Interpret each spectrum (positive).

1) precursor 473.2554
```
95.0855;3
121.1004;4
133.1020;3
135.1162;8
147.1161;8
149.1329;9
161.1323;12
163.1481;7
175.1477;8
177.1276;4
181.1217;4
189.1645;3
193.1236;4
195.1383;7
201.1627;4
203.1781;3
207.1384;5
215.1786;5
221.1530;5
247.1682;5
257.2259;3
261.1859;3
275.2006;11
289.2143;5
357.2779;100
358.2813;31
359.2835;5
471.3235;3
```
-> The ion is C24H41O7S+. Much of the strong signal is not assigned to this ion. RT 5.6 min.

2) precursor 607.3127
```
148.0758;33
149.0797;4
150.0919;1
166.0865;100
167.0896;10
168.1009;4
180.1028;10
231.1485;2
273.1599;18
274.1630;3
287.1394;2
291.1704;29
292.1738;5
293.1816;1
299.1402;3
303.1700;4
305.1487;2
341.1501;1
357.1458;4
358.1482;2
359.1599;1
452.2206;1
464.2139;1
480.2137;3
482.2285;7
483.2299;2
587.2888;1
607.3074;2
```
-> Ion C33H43N4O7+, likely [M+H]+ of C33H42N4O7; structure open. Likely class: Tetrapyrroles and derivatives. Confidence 0.72. RT 5.2 min.
Fragment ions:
- m/z 607.3074 C33H43N4O7+ precursor
- m/z 482.2285 C26H32N3O6+
- m/z 357.1458 C19H21N2O5+
- m/z 291.1704 C16H23N2O3+
- m/z 273.1599 C16H21N2O2+
- m/z 180.1028 C10H14NO2+
- m/z 166.0865 C9H12NO2+
- m/z 148.0758 C9H10NO+

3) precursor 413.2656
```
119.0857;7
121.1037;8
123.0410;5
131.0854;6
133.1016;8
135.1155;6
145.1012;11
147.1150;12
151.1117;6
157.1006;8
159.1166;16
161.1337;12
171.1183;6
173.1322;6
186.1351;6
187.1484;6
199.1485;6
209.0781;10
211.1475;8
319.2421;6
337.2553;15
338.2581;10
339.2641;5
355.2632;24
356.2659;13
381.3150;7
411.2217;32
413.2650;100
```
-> The ion is C24H38NaO4+. Likely class: Steroids and steroid derivatives. Confidence 1.00. RT 6.1 min.
Fragment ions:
- m/z 413.2650 C24H38NaO4+ precursor
- m/z 339.2641 C22H36NaO+ (loss of C2H2O3)
- m/z 337.2553 C24H33O+ (loss of H5NaO3)
- m/z 199.1485 C15H19+
- m/z 187.1484 C14H19+
- m/z 173.1322 C13H17+
- m/z 171.1183 C13H15+
- m/z 161.1337 C12H17+
- m/z 159.1166 C12H15+
- m/z 157.1006 C12H13+
- m/z 151.1117 C10H15O+
- m/z 145.1012 C11H13+
- m/z 133.1016 C10H13+
- m/z 131.0854 C10H11+
- m/z 119.0857 C9H11+

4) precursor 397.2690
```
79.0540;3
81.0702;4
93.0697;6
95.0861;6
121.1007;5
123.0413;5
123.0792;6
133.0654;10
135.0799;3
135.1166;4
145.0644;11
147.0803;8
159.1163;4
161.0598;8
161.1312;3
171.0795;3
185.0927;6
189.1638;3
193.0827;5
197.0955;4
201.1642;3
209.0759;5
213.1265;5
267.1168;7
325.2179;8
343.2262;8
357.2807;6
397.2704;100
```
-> Best ion formula, uncertain: C24H38NaO3+. Another ion of the same compound would help confirm this. Confidence 0.62. RT 5.6 min.
Fragment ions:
- m/z 397.2704 C24H38NaO3+ precursor
- m/z 357.2807 C24H37O2+ (loss of HNaO)
- m/z 201.1642 C15H21+
- m/z 193.0827 C9H14NaO3+
- m/z 189.1638 C14H21+
- m/z 185.0927 C11H14NaO+
- m/z 161.0598 C10H9O2+
- m/z 159.1163 C12H15+
- m/z 147.0803 C10H11O+
- m/z 145.0644 C10H9O+
- m/z 135.1166 C10H15+
- m/z 135.0799 C9H11O+
- m/z 133.0654 C9H9O+
- m/z 121.1007 C9H13+
- m/z 95.0861 C7H11+
- m/z 93.0697 C7H9+
- m/z 81.0702 C6H9+
- m/z 79.0540 C6H7+

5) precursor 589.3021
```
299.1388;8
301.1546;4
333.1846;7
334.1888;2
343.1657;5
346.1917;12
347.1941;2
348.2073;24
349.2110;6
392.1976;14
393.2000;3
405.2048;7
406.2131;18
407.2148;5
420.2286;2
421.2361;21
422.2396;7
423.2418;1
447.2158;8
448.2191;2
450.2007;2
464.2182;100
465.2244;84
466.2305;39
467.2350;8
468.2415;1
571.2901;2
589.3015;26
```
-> Ion C33H41N4O6+, likely [M+H]+ of C33H40N4O6; structure open. Likely class: Tetrapyrroles and derivatives. Confidence 0.87. RT 5.1 min.
Fragment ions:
- m/z 589.3015 C33H41N4O6+ precursor
- m/z 465.2244 C28H33O6+
- m/z 464.2182 C26H30N3O5+
- m/z 447.2158 C28H31O5+
- m/z 406.2131 C24H28N3O3+
- m/z 392.1976 C23H26N3O3+
- m/z 348.2073 C22H26N3O+
- m/z 346.1917 C22H24N3O+
- m/z 343.1657 C19H23N2O4+
- m/z 333.1846 C23H25O2+
- m/z 301.1546 C17H21N2O3+
- m/z 299.1388 C17H19N2O3+
Possible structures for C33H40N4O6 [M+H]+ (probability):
- CC=C1C(=CC2=NC(=Cc3[nH]c(CC4NC(=O)C(CC)=C4C)c(C)c3CCC(=O)O)C(CCC(=O)O)=C2C)NC(=O)C1C (in silico) 13%
- something else 87%

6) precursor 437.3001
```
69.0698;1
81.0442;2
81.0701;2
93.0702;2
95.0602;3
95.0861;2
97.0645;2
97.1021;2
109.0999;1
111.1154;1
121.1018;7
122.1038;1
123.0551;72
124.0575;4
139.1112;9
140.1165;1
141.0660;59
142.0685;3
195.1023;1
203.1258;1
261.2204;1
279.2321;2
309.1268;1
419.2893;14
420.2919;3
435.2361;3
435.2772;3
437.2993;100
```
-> Ion C24H41N2O5+, likely [M+H]+ of C24H40N2O5; structure open. Confidence 0.76. RT 5.5 min.
Fragment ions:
- m/z 437.2993 C24H41N2O5+ precursor
- m/z 419.2893 C24H39N2O4+ (loss of H2O)
- m/z 141.0660 C6H9N2O2+
- m/z 139.1112 C9H15O+
- m/z 123.0551 C6H7N2O+
- m/z 121.1018 C9H13+

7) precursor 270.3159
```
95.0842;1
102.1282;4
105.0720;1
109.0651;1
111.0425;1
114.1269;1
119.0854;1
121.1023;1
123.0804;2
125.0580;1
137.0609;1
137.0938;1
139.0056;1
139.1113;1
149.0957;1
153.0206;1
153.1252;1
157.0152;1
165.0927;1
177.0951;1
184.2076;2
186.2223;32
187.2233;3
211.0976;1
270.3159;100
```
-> Best ion formula, uncertain: C18H40N+. A better scan would help confirm this. Confidence 0.83. RT 6.7 min.
Fragment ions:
- m/z 270.3159 C18H40N+ precursor
- m/z 186.2223 C12H28N+ (loss of C6H12)
- m/z 184.2076 C12H26N+ (loss of C6H14)
- m/z 102.1282 C6H16N+

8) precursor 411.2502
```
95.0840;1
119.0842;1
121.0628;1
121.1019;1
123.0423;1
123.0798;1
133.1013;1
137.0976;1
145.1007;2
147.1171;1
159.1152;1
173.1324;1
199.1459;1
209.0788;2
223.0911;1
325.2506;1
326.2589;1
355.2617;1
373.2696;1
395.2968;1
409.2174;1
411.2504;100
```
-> [M+Na]+ of C24H36O4; best candidate, uncertain: 3,12-Diketocholanic acid, CC(CCC(=O)O)C1CCC2C3CCC4CC(=O)CCC4(C)C3CC(=O)C12C. A better scan would help confirm this. Confidence 0.54. RT 6.2 min.
Fragment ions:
- m/z 411.2504 C24H36NaO4+ precursor
- m/z 325.2506 C21H34NaO+ (loss of C3H2O3)
- m/z 173.1324 C13H17+
- m/z 147.1171 C11H15+
- m/z 145.1007 C11H13+
- m/z 137.0976 C9H13O+
- m/z 133.1013 C10H13+
- m/z 121.1019 C9H13+
- m/z 121.0628 C6H10NaO+
Possible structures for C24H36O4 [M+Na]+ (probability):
- 3,12-Diketocholanic acid, CC(CCC(=O)O)C1CCC2C3CCC4CC(=O)CCC4(C)C3CC(=O)C12C 54%
- something else 46%

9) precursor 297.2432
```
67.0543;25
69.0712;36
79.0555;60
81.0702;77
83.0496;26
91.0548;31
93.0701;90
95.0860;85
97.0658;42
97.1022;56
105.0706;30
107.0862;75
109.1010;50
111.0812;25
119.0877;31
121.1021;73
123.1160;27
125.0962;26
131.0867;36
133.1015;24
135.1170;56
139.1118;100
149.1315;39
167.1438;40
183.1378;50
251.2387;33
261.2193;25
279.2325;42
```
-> Probably FA 18:2;O, C18H32O3, as [M+H]+. Confidence 0.84. RT 7.5 min.
Fragment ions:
- m/z 279.2325 C18H31O2+ (loss of H2O)
- m/z 251.2387 C17H31O+ (loss of CH2O2)
- m/z 183.1378 C11H19O2+
- m/z 167.1438 C11H19O+
- m/z 149.1315 C11H17+
- m/z 139.1118 C9H15O+
- m/z 135.1170 C10H15+
- m/z 133.1015 C10H13+
- m/z 131.0867 C10H11+
- m/z 125.0962 C8H13O+
- m/z 123.1160 C9H15+
- m/z 121.1021 C9H13+
- m/z 111.0812 C7H11O+
- m/z 109.1010 C8H13+
- m/z 107.0862 C8H11+
- m/z 105.0706 C8H9+
- m/z 97.1022 C7H13+
- m/z 97.0658 C6H9O+
- m/z 95.0860 C7H11+
- m/z 93.0701 C7H9+
- m/z 91.0548 C7H7+
- m/z 83.0496 C5H7O+
- m/z 81.0702 C6H9+
- m/z 79.0555 C6H7+
- m/z 69.0712 C5H9+
- m/z 67.0543 C5H7+

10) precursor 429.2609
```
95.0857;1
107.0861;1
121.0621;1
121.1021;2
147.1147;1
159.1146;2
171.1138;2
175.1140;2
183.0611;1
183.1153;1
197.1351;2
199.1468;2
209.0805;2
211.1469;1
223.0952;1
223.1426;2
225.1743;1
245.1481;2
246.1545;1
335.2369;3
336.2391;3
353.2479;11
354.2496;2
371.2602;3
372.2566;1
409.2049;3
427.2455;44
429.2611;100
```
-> The ion is C24H38NaO5+. RT 5.4 min.

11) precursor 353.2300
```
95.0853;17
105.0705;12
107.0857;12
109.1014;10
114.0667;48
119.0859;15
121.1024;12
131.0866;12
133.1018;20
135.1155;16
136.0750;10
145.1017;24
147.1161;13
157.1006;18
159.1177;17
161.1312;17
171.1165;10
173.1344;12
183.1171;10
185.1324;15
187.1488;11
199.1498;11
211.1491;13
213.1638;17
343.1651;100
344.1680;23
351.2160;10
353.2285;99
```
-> Fragments with one fitting formula: 159.1177 C12H15+, 145.1017 C11H13+, 133.1018 C10H13+, 131.0866 C10H11+, 121.1024 C9H13+, 119.0859 C9H11+, 109.1014 C8H13+, 107.0857 C8H11+, 105.0705 C8H9+. Formula: undetermined. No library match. RT 5.2 min.

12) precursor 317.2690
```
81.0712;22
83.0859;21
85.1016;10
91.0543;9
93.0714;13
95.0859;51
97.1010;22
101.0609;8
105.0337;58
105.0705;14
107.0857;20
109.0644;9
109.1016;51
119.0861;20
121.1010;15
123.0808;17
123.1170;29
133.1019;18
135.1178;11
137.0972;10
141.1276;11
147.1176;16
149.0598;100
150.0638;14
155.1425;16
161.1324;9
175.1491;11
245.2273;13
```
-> The ion is C18H37O4+. Confidence 0.98. RT 6.7 min.
Fragment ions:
- m/z 245.2273 C18H29+ (loss of H8O4)
- m/z 161.1324 C12H17+
- m/z 155.1425 C10H19O+
- m/z 147.1176 C11H15+
- m/z 141.1276 C9H17O+
- m/z 137.0972 C9H13O+
- m/z 135.1178 C10H15+
- m/z 133.1019 C10H13+
- m/z 123.1170 C9H15+
- m/z 121.1010 C9H13+
- m/z 119.0861 C9H11+
- m/z 109.1016 C8H13+
- m/z 109.0644 C7H9O+
- m/z 107.0857 C8H11+
- m/z 105.0705 C8H9+
- m/z 101.0609 C5H9O2+
- m/z 97.1010 C7H13+
- m/z 95.0859 C7H11+
- m/z 91.0543 C7H7+
- m/z 85.1016 C6H13+
- m/z 83.0859 C6H11+
- m/z 81.0712 C6H9+

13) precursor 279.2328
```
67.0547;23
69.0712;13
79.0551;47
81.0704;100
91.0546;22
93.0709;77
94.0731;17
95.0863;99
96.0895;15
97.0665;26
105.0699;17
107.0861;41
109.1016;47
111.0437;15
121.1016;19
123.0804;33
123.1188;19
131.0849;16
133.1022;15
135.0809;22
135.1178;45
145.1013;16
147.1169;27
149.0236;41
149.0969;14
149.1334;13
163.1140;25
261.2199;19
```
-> Probably FA 18:3, C18H30O2, as [M+H]+. Confidence 0.79. RT 7.5 min.
Fragment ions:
- m/z 261.2199 C18H29O+ (loss of H2O)
- m/z 149.1334 C11H17+
- m/z 149.0969 C10H13O+
- m/z 147.1169 C11H15+
- m/z 145.1013 C11H13+
- m/z 135.1178 C10H15+
- m/z 135.0809 C9H11O+
- m/z 133.1022 C10H13+
- m/z 131.0849 C10H11+
- m/z 121.1016 C9H13+
- m/z 111.0437 C6H7O2+
- m/z 109.1016 C8H13+
- m/z 107.0861 C8H11+
- m/z 105.0699 C8H9+
- m/z 95.0863 C7H11+
- m/z 93.0709 C7H9+
- m/z 91.0546 C7H7+
- m/z 81.0704 C6H9+
- m/z 79.0551 C6H7+
- m/z 69.0712 C5H9+
- m/z 67.0547 C5H7+

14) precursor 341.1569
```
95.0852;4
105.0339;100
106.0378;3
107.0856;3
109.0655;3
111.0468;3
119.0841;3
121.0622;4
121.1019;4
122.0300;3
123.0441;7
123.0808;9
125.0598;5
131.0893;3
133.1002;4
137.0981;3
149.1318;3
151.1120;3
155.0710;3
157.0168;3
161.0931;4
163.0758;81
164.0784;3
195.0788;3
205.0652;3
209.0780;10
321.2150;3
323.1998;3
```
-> Best ion formula, uncertain: C15H26NaO7+. The call may need more than this one scan. Confidence 0.69. RT 7.0 min.
Fragment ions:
- m/z 163.0758 C10H11O2+
- m/z 125.0598 C7H9O2+
- m/z 121.1019 C9H13+
- m/z 105.0339 C7H5O+

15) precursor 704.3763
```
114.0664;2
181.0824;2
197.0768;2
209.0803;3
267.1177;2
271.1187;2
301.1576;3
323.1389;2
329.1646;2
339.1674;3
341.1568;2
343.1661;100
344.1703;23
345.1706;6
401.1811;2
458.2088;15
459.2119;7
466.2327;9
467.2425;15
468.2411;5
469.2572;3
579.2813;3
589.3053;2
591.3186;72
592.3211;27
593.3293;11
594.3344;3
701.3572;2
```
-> Candidate ion formulas, none certain: C34H59NO12P+ (100% of fragment height). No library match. RT 5.1 min.

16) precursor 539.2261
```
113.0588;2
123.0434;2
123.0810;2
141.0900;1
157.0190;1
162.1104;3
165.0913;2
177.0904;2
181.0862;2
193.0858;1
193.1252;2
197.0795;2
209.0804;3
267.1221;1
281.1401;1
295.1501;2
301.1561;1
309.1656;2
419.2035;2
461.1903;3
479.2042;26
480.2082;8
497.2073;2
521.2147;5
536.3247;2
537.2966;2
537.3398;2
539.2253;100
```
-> Best ion formula, uncertain: C28H36NaO9+. Confidence 0.83. RT 5.3 min.
Fragment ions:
- m/z 539.2253 C28H36NaO9+ precursor
- m/z 521.2147 C28H34NaO8+ (loss of H2O)
- m/z 479.2042 C26H32NaO7+ (loss of C2H4O2)
- m/z 461.1903 C26H30NaO6+ (loss of C2H6O3)
- m/z 309.1656 C15H26NaO5+
- m/z 301.1561 C20H22NaO+
- m/z 281.1401 C15H21O5+
- m/z 193.0858 C11H13O3+
- m/z 181.0862 C10H13O3+
- m/z 177.0904 C11H13O2+
- m/z 165.0913 C10H13O2+

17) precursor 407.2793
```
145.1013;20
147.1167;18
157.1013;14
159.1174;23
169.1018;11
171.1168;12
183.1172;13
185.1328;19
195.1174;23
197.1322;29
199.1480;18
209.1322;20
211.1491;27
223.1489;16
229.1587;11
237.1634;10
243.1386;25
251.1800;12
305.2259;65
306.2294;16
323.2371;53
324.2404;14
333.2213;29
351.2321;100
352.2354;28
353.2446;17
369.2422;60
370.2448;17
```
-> The ion is C24H39O5+. Likely class: Steroids and steroid derivatives. Confidence 1.00. RT 5.1 min.
Fragment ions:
- m/z 323.2371 C23H31O+ (loss of CH8O4)
- m/z 305.2259 C23H29+
- m/z 229.1587 C16H21O+
- m/z 223.1489 C17H19+
- m/z 211.1491 C16H19+
- m/z 209.1322 C16H17+
- m/z 199.1480 C15H19+
- m/z 197.1322 C15H17+
- m/z 195.1174 C15H15+
- m/z 185.1328 C14H17+
- m/z 183.1172 C14H15+
- m/z 171.1168 C13H15+
- m/z 169.1018 C13H13+
- m/z 159.1174 C12H15+
- m/z 157.1013 C12H13+
- m/z 147.1167 C11H15+
- m/z 145.1013 C11H13+

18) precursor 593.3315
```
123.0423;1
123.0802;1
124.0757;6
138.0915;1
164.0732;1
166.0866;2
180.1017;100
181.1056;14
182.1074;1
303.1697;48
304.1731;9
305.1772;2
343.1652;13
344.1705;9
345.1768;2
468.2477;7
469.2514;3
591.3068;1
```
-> [M+H]+ of C33H44N4O6; best candidate, uncertain: Urobilinogen, CCC1=C(C)C(Cc2[nH]c(Cc3[nH]c(CC4NC(=O)C(C)=C4CC)c(C)c3CCC(=O)O)c(CCC(=O)O)c2C)NC1=O. Likely class: Tetrapyrroles and derivatives. Confidence 0.65. RT 5.8 min.
Fragment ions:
- m/z 468.2477 C26H34N3O5+
- m/z 343.1652 C19H23N2O4+
- m/z 303.1697 C17H23N2O3+
- m/z 180.1017 C10H14NO2+
- m/z 124.0757 C7H10NO+
Possible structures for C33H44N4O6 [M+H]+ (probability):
- Urobilinogen, CCC1=C(C)C(Cc2[nH]c(Cc3[nH]c(CC4NC(=O)C(C)=C4CC)c(C)c3CCC(=O)O)c(CCC(=O)O)c2C)NC1=O 65%
- CCC1=C(C)C(Cc2[nH]c(Cc3[nH]c(CC4NC(=O)C(CC)=C4C)c(C)c3CCC(=O)O)c(CCC(=O)O)c2C)NC1=O 6%
- something else 29%

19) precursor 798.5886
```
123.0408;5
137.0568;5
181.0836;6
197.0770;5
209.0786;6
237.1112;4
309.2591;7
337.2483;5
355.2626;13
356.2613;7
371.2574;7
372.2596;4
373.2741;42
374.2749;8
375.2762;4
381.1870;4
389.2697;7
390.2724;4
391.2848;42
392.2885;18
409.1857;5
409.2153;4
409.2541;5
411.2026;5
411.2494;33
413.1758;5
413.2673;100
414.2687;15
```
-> Best ion formula, uncertain: C48H80NO8+. Another ion of the same compound would help confirm this. Confidence 0.79. RT 6.2 min.
Fragment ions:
- m/z 413.2673 C26H37O4+
- m/z 413.1758 C27H25O4+
- m/z 411.2026 C21H31O8+
- m/z 409.2541 C30H33O+
- m/z 409.2153 C29H29O2+
- m/z 409.1857 C21H29O8+
- m/z 391.2848 C24H39O4+
- m/z 389.2697 C24H37O4+
- m/z 373.2741 C24H37O3+
- m/z 371.2574 C24H35O3+
- m/z 356.2613 C23H34NO2+
- m/z 355.2626 C24H35O2+
- m/z 309.2591 C23H33+
- m/z 237.1112 C13H17O4+

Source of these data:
Organism: Homo sapiens
MS platform: maXis
Method: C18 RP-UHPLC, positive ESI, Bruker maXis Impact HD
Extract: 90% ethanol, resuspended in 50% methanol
Material: feces (swab extract)
Title: feeding study
Accession: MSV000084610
